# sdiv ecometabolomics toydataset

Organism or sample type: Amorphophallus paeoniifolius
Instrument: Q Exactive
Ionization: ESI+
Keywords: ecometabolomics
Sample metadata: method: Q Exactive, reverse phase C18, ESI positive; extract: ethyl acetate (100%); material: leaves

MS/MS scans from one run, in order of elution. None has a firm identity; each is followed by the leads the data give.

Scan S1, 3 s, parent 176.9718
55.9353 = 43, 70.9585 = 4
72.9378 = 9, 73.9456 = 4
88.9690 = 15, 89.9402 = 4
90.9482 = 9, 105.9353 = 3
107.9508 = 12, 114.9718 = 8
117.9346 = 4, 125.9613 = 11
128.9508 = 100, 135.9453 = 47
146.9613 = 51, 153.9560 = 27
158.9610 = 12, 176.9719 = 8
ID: Likely inorganic or metal-containing ion.

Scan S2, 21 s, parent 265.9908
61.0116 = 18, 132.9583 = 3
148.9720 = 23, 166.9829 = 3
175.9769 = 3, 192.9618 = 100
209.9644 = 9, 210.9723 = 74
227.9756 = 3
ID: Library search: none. Tentative formulas, best first: C6H8N3O5S2+ (100% of fragment height). Top candidate: [M+H]+ of C6H7N3O5S2.

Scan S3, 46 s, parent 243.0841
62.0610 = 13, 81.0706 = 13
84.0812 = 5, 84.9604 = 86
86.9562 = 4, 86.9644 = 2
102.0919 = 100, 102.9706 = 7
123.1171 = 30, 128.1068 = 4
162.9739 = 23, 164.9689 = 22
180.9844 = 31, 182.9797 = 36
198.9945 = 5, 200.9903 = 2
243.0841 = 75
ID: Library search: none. No formula scored well. Low-mass fragments fit 84.0812 C5H10N+, 81.0706 C6H9+, 62.0610 C2H8NO+.
